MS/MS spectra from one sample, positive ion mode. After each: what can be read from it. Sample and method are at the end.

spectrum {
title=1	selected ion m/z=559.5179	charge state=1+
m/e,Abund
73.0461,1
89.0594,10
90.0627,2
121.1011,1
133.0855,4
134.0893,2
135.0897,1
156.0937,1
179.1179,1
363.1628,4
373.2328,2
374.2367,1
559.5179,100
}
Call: Tentatively N-[2-(hexadecanoylamino)ethyl]hexadecanamide, CCCCCCCCCCCCCCCC(=O)NCCNC(=O)CCCCCCCCCCCCCCC or a related isomer (C34H68N2O2, [M+Na]+). Another ion of the same compound would help confirm this. RT = 11.2 min.
Assigned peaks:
- 121.1011: C9H13+
- 559.5179: C34H68N2NaO2+ (precursor)

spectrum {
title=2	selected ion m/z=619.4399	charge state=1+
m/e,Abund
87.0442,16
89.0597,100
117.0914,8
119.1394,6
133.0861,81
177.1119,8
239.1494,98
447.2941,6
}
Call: Ion formula probably C31H64NaO10+. Another ion of the same compound would help confirm this. RT = 11.4 min.
Assigned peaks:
- 87.0442: C4H7O2+
- 89.0597: C4H9O2+
- 117.0914: C6H13O2+
- 239.1494: C10H23O6+
- 447.2941: C21H44NaO8+

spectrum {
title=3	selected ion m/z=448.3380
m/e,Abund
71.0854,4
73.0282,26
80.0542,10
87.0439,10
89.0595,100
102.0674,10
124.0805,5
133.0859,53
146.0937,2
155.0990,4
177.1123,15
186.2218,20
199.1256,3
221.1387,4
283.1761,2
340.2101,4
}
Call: Fragments with one fitting formula: 89.0595 C4H9O2+, 87.0439 C4H7O2+, 73.0282 C3H5O2+. Commonly read as 89.0595 (polyethylene glycol unit), though other structures fit. RT = 11.0 min

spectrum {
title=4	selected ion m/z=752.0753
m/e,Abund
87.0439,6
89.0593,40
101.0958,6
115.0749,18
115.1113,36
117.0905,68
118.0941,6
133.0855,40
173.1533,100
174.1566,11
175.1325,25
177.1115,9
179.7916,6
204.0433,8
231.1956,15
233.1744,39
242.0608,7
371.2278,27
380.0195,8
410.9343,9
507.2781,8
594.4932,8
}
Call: Fragments with one fitting formula: 173.1533 C10H21O2+, 117.0905 C6H13O2+, 115.1113 C7H15O+, 115.0749 C6H11O2+, 101.0958 C6H13O+, 89.0593 C4H9O2+, 87.0439 C4H7O2+. Commonly read as 89.0593 (polyethylene glycol unit), though other structures fit. RT = 11.5 min

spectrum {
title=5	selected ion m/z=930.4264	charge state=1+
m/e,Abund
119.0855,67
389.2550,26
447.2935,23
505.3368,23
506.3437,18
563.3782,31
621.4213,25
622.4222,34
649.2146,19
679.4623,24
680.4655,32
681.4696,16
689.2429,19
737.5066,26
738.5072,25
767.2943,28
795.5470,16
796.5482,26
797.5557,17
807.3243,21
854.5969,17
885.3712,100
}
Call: Fragments with one fitting formula: 119.0855 C9H11+. RT = 11.5 min

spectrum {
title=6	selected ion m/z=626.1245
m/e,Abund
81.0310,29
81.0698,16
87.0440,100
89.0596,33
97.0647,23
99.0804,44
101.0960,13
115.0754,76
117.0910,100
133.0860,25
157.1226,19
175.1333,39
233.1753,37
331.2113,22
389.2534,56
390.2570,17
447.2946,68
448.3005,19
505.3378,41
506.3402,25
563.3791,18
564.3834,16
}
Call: Fragments with one fitting formula: 157.1226 C9H17O2+, 117.0910 C6H13O2+, 115.0754 C6H11O2+, 101.0960 C6H13O+, 99.0804 C6H11O+, 97.0647 C6H9O+, 89.0596 C4H9O2+, 87.0440 C4H7O2+, 81.0698 C6H9+. Commonly read as 89.0596 (polyethylene glycol unit), though other structures fit. RT = 11.5 min

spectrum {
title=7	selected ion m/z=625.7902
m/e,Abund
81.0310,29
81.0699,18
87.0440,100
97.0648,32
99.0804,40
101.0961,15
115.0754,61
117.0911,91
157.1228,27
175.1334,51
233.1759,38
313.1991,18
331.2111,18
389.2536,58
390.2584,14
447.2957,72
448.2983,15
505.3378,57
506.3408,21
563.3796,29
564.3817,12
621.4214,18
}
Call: Fragments with one fitting formula: 117.0911 C6H13O2+, 115.0754 C6H11O2+, 101.0961 C6H13O+, 99.0804 C6H11O+, 97.0648 C6H9O+, 87.0440 C4H7O2+, 81.0699 C6H9+. RT = 11.5 min

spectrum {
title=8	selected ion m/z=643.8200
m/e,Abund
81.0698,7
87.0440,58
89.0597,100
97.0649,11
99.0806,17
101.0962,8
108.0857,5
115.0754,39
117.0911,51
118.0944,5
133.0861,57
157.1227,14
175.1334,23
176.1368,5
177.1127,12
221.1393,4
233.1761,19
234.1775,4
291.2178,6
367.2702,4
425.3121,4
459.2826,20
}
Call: Fragments with one fitting formula: 157.1227 C9H17O2+, 117.0911 C6H13O2+, 115.0754 C6H11O2+, 101.0962 C6H13O+, 99.0806 C6H11O+, 97.0649 C6H9O+, 89.0597 C4H9O2+, 87.0440 C4H7O2+, 81.0698 C6H9+. Commonly read as 89.0597 (polyethylene glycol unit), though other structures fit. RT = 12.0 min

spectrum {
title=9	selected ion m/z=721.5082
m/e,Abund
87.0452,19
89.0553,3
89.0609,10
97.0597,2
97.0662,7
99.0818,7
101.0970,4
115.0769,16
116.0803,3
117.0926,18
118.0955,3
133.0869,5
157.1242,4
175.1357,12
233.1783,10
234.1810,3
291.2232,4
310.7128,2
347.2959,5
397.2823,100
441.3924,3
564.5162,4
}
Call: Ion formula probably C36H74NaO12+. Another ion of the same compound would help confirm this. RT = 11.9 min

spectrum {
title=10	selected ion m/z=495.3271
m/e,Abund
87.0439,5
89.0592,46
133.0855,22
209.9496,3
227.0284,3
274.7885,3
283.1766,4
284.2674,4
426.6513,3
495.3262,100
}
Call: Fragments with one fitting formula: 89.0592 C4H9O2+, 87.0439 C4H7O2+. Commonly read as 89.0592 (polyethylene glycol unit), though other structures fit. RT = 11.6 min

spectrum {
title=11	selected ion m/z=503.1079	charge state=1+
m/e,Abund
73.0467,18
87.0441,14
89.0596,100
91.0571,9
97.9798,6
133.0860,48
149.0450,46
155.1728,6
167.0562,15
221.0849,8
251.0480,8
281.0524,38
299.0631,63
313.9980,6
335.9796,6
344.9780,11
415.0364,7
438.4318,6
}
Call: Fragments with one fitting formula: 167.0562 C6H7N4O2+, 89.0596 C4H9O2+, 87.0441 C4H7O2+. Commonly read as 89.0596 (polyethylene glycol unit), though other structures fit. RT = 11.3 min

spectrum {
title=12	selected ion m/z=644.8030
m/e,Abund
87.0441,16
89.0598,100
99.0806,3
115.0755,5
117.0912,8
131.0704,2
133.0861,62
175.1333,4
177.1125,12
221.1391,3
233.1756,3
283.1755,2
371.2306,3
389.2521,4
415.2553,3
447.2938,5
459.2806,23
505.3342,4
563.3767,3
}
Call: Fragments with one fitting formula: 117.0912 C6H13O2+, 89.0598 C4H9O2+, 87.0441 C4H7O2+. Commonly read as 89.0598 (polyethylene glycol unit), though other structures fit. RT = 11.9 min

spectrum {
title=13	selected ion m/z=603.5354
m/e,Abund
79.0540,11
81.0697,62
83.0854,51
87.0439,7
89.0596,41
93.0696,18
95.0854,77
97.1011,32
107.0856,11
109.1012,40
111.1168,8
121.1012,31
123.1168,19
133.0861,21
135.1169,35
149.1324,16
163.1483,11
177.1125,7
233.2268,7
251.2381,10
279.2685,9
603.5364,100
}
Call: C39H71O4+; most likely C39H72O5 as [M+H-H2O]+. No structure assigned. Likely class: Glycerolipids. RT = 10.5 min.
Assigned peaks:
- 79.0540: C6H7+
- 81.0697: C6H9+
- 83.0854: C6H11+
- 87.0439: C4H7O2+
- 93.0696: C7H9+
- 95.0854: C7H11+
- 97.1011: C7H13+
- 107.0856: C8H11+
- 109.1012: C8H13+
- 111.1168: C8H15+
- 121.1012: C9H13+
- 123.1168: C9H15+
- 135.1169: C10H15+
- 149.1324: C11H17+
- 163.1483: C12H19+
- 233.2268: C17H29+
- 279.2685: C19H35O+
- 603.5364: C39H71O4+ (precursor)

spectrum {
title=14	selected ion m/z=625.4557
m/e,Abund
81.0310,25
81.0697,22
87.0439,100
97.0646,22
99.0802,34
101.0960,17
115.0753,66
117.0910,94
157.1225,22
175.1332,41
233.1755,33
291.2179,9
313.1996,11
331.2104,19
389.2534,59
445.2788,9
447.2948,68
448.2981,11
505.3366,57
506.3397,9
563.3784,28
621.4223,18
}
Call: Fragments with one fitting formula: 157.1225 C9H17O2+, 117.0910 C6H13O2+, 115.0753 C6H11O2+, 101.0960 C6H13O+, 99.0802 C6H11O+, 97.0646 C6H9O+, 87.0439 C4H7O2+, 81.0697 C6H9+. RT = 11.5 min

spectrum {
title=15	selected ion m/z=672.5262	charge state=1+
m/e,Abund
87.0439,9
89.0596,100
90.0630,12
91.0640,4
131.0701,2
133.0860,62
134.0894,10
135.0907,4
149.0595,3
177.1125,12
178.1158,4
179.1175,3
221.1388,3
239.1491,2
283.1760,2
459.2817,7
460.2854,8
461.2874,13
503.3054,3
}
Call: C34H74NO11+; most likely C34H70O11 as [M+NH4]+. No structure assigned. Likely class: Organooxygen compounds. RT = 11.9 min.
Assigned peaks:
- 87.0439: C4H7O2+
- 89.0596: C4H9O2+
Ranked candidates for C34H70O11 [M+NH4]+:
- CCCCCCCCCCCCCCOCCOCCOCCOCCOCCOCCOCCOCCOCCOCCO, p=0.28
- CCCCCCCCCCCCC(C)OCCOCCOCCOCCOCCOCCOCCOCCOCCOCCO (in silico), p=0.05
- other, p=0.67

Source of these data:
MS platform: Orbitrap ID-X
Study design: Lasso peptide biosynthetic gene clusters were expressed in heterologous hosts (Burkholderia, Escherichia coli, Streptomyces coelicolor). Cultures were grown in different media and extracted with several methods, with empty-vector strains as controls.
Method: Orbitrap ID-X LC-MS/MS
Run type: blank
Study: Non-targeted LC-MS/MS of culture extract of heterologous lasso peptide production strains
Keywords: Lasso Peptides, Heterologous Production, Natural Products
